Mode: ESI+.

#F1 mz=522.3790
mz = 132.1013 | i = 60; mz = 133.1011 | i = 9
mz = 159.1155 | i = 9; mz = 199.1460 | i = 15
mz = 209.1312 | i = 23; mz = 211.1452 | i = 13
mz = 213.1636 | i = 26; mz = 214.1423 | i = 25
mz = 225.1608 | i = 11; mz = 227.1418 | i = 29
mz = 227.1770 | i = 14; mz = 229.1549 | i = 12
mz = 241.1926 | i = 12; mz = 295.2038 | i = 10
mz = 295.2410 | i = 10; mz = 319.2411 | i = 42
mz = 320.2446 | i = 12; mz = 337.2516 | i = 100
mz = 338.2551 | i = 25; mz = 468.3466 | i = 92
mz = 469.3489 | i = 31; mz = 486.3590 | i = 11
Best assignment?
Ion formula C30H52NO6+; adduct and structure open. Likely class: Steroids and steroid derivatives. Confidence 1.00. tR 7.5 min.
Peak assignments: 132.1013 C6H14NO2+; 133.1011 C10H13+; 159.1155 C12H15+; 199.1460 C15H19+; 209.1312 C16H17+; 211.1452 C16H19+; 213.1636 C16H21+; 214.1423 C11H20NO3+; 225.1608 C17H21+; 227.1418 C16H19O+; 227.1770 C17H23+; 241.1926 C18H25+; 468.3466 C30H46NO3+ (loss of 3 H2O); 486.3590 C30H48NO4+ (loss of 2 H2O)

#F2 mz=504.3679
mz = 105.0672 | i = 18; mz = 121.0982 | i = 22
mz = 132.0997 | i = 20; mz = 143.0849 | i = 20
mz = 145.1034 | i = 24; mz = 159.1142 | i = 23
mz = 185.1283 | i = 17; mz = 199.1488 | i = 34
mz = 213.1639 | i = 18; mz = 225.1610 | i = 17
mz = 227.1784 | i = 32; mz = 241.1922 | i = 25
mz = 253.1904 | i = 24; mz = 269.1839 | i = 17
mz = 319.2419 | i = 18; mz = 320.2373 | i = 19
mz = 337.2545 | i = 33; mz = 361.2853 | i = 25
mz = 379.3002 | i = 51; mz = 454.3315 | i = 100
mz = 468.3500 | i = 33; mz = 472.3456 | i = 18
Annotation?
Tentative composition C30H50NO5+. Confidence 0.65. tR 7.5 min.
Peak assignments: 132.0997 C6H14NO2+; 143.0849 C11H11+; 199.1488 C15H19+; 213.1639 C16H21+; 225.1610 C17H21+; 227.1784 C17H23+; 241.1922 C18H25+; 361.2853 C27H37+ (loss of C3H13NO5); 379.3002 C27H39O+ (loss of C3H11NO4); 454.3315 C29H44NO3+ (loss of CH6O2); 468.3500 C30H46NO3+ (loss of 2 H2O)

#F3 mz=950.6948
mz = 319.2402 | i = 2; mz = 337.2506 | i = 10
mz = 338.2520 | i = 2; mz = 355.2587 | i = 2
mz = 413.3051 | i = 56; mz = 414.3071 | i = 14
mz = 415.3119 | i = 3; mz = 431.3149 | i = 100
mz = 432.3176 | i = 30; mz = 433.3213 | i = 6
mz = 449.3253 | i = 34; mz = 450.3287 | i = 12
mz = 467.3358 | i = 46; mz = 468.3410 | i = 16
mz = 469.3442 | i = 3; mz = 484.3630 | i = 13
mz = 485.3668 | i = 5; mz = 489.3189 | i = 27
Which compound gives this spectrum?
[2M+NH4]+ of C27H46O6; probably CC(CCC(=O)OCCCO)C1CCC2C3C(O)CC4CC(O)CCC4(C)C3CC(O)C12C or a near isomer. Likely class: Steroids and steroid derivatives. Another ion of the same compound would help confirm this. Confidence 0.81. tR 7.4 min.
Peak assignments: 337.2506 C24H33O+; 413.3051 C27H41O3+; 431.3149 C27H43O4+; 449.3253 C27H45O5+; 467.3358 C27H47O6+; 484.3630 C27H50NO6+; 489.3189 C29H45O6+

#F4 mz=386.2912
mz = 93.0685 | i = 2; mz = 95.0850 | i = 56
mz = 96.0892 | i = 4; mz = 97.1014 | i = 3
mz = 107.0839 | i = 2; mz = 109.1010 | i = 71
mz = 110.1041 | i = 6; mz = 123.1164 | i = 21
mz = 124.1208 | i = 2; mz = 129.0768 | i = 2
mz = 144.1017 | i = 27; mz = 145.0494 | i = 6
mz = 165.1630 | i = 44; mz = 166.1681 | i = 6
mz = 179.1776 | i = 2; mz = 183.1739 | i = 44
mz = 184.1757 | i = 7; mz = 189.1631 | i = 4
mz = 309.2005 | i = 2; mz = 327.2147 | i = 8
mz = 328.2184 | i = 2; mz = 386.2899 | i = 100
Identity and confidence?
Likely formula C21H39NO5 ([M+H]+, ion C21H40NO5+). Confidence 0.83. tR 7.3 min.
Peak assignments: 95.0850 C7H11+; 97.1014 C7H13+; 109.1010 C8H13+; 123.1164 C9H15+; 144.1017 C7H14NO2+; 145.0494 C6H9O4+; 165.1630 C12H21+; 183.1739 C12H23O+; 189.1631 C14H21+ (loss of C7H19NO5); 327.2147 C18H31O5+ (loss of C3H9N); 386.2899 C21H40NO5+ precursor

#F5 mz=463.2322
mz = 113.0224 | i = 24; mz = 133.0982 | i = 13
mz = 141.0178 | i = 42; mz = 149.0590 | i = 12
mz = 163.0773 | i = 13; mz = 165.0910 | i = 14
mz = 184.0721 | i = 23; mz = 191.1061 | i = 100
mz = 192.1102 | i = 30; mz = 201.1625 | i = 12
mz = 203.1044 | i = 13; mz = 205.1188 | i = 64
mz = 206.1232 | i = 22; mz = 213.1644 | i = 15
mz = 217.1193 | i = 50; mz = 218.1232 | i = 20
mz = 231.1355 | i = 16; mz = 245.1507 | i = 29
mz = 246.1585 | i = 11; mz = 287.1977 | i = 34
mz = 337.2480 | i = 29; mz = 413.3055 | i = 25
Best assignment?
Tentative composition C25H35O8+. Confidence 0.52. tR 7.5 min.
Peak assignments: 113.0224 C5H5O3+; 141.0178 C6H5O4+; 149.0590 C9H9O2+; 165.0910 C10H13O2+; 191.1061 C12H15O2+; 201.1625 C15H21+; 203.1044 C13H15O2+; 213.1644 C16H21+; 217.1193 C14H17O2+; 231.1355 C15H19O2+; 245.1507 C16H21O2+; 287.1977 C19H27O2+ (loss of C6H8O6)

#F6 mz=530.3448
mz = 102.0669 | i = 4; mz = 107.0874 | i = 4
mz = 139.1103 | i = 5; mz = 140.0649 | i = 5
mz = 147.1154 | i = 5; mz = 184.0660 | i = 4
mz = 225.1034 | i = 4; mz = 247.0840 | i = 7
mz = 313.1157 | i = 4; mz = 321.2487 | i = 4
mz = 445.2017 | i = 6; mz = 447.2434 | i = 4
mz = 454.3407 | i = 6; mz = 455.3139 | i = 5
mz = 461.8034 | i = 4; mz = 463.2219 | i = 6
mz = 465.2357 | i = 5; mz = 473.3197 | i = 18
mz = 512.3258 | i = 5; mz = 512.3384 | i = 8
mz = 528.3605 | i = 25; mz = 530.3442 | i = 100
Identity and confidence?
Tentative composition C29H49NNaO6+. This scan alone may not settle the call. tR 7.7 min.

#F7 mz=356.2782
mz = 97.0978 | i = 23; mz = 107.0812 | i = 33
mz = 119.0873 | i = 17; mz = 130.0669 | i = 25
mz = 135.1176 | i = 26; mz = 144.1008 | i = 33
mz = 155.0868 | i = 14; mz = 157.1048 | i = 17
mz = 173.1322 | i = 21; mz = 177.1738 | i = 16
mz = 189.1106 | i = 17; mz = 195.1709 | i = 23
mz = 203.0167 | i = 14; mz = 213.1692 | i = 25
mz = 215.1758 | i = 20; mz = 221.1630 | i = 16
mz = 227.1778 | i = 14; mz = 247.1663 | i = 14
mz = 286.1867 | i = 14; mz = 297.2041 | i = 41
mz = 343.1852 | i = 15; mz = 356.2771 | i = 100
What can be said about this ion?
Tentative composition C20H38NO4+. Much of the strong signal is not assigned to this ion. tR 7.6 min.

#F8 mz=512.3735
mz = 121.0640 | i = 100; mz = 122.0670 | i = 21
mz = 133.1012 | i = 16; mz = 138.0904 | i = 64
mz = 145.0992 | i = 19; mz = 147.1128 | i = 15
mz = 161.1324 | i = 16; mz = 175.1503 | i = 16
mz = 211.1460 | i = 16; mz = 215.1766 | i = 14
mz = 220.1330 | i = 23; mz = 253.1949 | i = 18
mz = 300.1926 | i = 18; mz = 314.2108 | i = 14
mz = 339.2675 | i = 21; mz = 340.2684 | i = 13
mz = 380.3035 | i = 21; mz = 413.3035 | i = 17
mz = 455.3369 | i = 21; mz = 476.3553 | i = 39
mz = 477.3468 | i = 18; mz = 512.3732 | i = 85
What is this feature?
Tentative composition C32H50NO4+. Confidence 0.84. tR 7.5 min.
Peak assignments: 121.0640 C8H9O+; 133.1012 C10H13+; 138.0904 C8H12NO+; 145.0992 C11H13+; 161.1324 C12H17+; 211.1460 C16H19+; 215.1766 C16H23+; 220.1330 C13H18NO2+; 253.1949 C19H25+; 300.1926 C19H26NO2+; 314.2108 C20H28NO2+ (loss of C12H22O2); 339.2675 C24H35O+ (loss of C8H15NO3); 413.3035 C27H41O3+ (loss of C5H9NO); 476.3553 C32H46NO2+ (loss of 2 H2O); 512.3732 C32H50NO4+ precursor

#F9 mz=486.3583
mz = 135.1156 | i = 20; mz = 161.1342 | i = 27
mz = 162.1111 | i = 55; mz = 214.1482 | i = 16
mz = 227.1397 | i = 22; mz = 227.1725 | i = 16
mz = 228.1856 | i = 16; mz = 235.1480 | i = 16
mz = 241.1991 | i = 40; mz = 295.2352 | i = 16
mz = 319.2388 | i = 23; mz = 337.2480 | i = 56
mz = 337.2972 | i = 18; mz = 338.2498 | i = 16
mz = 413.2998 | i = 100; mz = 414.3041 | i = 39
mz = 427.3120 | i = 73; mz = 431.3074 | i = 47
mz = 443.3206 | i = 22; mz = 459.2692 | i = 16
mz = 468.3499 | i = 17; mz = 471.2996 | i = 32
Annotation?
Ion formula C30H48NO4+; adduct and structure open. Another ion of the same compound would help confirm this. tR 7.5 min.

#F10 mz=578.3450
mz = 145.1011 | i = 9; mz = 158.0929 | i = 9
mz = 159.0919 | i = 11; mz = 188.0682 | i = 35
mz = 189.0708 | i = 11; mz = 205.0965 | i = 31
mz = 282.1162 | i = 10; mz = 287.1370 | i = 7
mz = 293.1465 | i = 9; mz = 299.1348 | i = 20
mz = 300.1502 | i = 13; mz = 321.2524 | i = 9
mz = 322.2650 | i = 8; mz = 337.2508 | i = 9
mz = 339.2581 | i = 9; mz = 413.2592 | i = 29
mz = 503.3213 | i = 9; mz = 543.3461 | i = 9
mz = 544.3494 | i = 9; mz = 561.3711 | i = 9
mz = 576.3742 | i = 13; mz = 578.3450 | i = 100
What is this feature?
[M+Na]+ of C33H49NO6, probably Phe-CA, CC(CCC(=O)NC(Cc1ccccc1)C(=O)O)C1CCC2C3C(O)CC4CC(O)CCC4(C)C3CC(O)C12C. Likely class: Steroids and steroid derivatives. Another ion of the same compound would help confirm this. Confidence 0.75. tR 7.8 min.
Peak assignments: 145.1011 C11H13+; 158.0929 C9H13NNa+; 287.1370 C19H20NaO+; 578.3450 C33H49NNaO6+ precursor

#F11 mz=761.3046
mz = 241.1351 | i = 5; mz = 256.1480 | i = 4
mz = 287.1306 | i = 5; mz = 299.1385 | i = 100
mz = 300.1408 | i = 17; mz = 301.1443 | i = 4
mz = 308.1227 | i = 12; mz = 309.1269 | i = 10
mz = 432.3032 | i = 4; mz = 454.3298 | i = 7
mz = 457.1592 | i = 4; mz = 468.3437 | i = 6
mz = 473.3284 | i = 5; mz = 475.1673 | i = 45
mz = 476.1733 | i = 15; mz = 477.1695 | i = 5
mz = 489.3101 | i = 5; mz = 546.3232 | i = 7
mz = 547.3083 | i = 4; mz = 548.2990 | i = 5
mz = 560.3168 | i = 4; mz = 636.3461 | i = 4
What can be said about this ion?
Tentatively Bilirubin glucuronide, C=CC1=C(C)C(=Cc2[nH]c(Cc3[nH]c(C=C4NC(=O)C(C)=C4C=C)c(C)c3CCC(=O)O)c(CCC(=O)OC3OC(C(=O)O)C(O)C(O)C3O)c2C)NC1=O or a related isomer (C39H44N4O12, [M+H]+). Likely class: Tetrapyrroles and derivatives. Confidence 0.52. tR 7.7 min.
Structure candidates for C39H44N4O12 [M+H]+, most likely first: Bilirubin glucuronide, C=CC1=C(C)C(=Cc2[nH]c(Cc3[nH]c(C=C4NC(=O)C(C)=C4C=C)c(C)c3CCC(=O)O)c(CCC(=O)OC3OC(C(=O)O)C(O)C(O)C3O)c2C)NC1=O 0.22; mono(glucosyluronic acid)bilirubin, C=CC1=C(C)C(=Cc2[nH]c(Cc3[nH]c(C=C4NC(=O)C(C)=C4C=C)c(C)c3CCC(=O)OC3OC(C(=O)O)C(O)C(O)C3O)c(CCC(=O)O)c2C)NC1=O 0.21; C=CC1=C(C)C(=Cc2[nH]c(Cc3[nH]c(C=C4NC(=O)C(C)=C4C=C)c(C)c3CCC(=O)O)c(CCC(=O)OC3C(O)C(O)OC(C(=O)O)C3O)c2C)NC1=O 0.03; C=CC1=C(C)C(=Cc2[nH]c(Cc3[nH]c(C=C4NC(=O)C(C)=C4C=C)c(C)c3CCC(=O)O)c(CCC(=O)OC3C(O)OC(C(=O)O)C(O)C3O)c2C)NC1=O 0.03; something else 0.51
Peak assignments: 241.1351 C15H17N2O+; 308.1227 C14H18N3O5+

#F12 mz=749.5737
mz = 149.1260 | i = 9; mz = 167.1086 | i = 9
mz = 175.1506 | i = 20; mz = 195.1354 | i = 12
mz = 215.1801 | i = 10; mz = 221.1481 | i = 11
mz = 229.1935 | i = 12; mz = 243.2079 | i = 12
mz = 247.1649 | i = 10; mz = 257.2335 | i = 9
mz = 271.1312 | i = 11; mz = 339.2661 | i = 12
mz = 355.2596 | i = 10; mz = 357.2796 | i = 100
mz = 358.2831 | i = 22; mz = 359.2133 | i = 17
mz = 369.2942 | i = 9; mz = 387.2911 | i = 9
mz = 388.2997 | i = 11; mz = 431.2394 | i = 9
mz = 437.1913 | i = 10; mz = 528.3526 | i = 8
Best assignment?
Tentative composition C48H77O6+. Confidence 0.52. tR 8.2 min.
Peak assignments: 195.1354 C12H19O2+; 215.1801 C16H23+; 229.1935 C17H25+; 243.2079 C18H27+; 271.1312 C17H19O3+; 339.2661 C24H35O+; 355.2596 C24H35O2+; 357.2796 C24H37O2+; 387.2911 C25H39O3+; 431.2394 C25H35O6+

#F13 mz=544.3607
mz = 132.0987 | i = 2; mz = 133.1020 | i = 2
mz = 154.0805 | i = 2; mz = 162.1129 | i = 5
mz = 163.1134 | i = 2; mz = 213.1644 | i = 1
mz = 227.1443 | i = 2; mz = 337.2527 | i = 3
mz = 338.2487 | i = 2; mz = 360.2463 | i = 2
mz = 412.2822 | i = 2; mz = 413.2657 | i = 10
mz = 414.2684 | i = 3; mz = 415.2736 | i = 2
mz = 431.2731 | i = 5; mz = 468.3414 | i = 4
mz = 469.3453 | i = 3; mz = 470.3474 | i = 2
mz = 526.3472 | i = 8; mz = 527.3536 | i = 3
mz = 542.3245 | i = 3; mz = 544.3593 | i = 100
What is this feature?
[M+Na]+ of C30H51NO6; probably Leucocholic acid, CC(C)CC(NC(=O)CCC(C)C1CCC2C3C(O)CC4CC(O)CCC4(C)C3CC(O)C12C)C(=O)O or a near isomer. Likely class: Steroids and steroid derivatives. Confidence 0.74. tR 7.6 min.
Structure candidates for C30H51NO6 [M+Na]+, most likely first: Leucocholic acid, CC(C)CC(NC(=O)CCC(C)C1CCC2C3C(O)CC4CC(O)CCC4(C)C3CC(O)C12C)C(=O)O 0.26; Ile-CA, CCC(C)C(NC(=O)CCC(C)C1CCC2C3C(O)CC4CC(O)CCC4(C)C3CC(O)C12C)C(=O)O 0.06; CC(CCC(=O)NCCCCCC(=O)O)C1CCC2C3C(O)CC4CC(O)CCC4(C)C3CC(O)C12C 0.03; CCC(C)C(NC(=O)CCC(C)C1CCC2C3CC(O)C4CC(O)CCC4(C)C3CC(O)C12C)C(=O)O 0.03; something else 0.62
Peak assignments: 133.1020 C10H13+; 162.1129 C7H16NO3+; 213.1644 C16H21+; 227.1443 C16H19O+; 338.2487 C16H36NO6+; 360.2463 C20H35NNaO3+ (loss of C10H16O3); 412.2822 C24H39NNaO3+ (loss of C6H12O3); 413.2657 C24H38NaO4+ (loss of C6H13NO2); 526.3472 C30H49NNaO5+ (loss of H2O); 544.3593 C30H51NNaO6+ precursor

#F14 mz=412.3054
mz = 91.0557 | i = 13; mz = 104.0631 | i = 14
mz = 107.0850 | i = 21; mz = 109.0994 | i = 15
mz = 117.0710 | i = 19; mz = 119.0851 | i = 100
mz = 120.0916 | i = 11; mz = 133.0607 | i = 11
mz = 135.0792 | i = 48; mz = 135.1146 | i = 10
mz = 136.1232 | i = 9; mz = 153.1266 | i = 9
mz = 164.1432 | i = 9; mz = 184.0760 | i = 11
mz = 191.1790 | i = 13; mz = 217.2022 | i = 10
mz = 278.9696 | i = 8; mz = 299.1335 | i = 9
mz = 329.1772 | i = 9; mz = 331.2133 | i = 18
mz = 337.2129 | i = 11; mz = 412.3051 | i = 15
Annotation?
Tentative composition C23H42NO5+. This scan alone may not settle the call. Confidence 0.80. tR 8.0 min.
Peak assignments: 107.0850 C8H11+; 109.0994 C8H13+; 117.0710 C9H9+; 119.0851 C9H11+; 135.0792 C9H11O+; 135.1146 C10H15+; 153.1266 C10H17O+; 164.1432 C11H18N+; 184.0760 C12H10NO+; 191.1790 C14H23+; 412.3051 C23H42NO5+ precursor

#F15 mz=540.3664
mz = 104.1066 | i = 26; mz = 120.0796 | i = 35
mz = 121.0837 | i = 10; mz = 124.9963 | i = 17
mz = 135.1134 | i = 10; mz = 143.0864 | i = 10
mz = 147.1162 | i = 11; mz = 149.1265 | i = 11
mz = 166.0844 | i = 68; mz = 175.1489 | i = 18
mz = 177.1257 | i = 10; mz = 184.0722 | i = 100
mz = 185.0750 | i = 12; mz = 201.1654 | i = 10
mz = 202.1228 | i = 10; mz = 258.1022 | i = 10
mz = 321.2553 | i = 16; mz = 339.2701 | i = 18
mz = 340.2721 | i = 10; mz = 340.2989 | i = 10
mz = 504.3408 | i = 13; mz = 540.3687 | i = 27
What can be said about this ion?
Precursor loses 2 H2O to 504.3408. By mass alone: 149.1265 C6H17N2O2+, 104.1066 C5H14NO+. tR 8.0 min.

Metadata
The study covers: Homo sapiens, Rattus norvegicus
MS platform: maXis
Preparation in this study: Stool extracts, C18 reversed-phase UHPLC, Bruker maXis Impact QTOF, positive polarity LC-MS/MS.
Material: stool
Method: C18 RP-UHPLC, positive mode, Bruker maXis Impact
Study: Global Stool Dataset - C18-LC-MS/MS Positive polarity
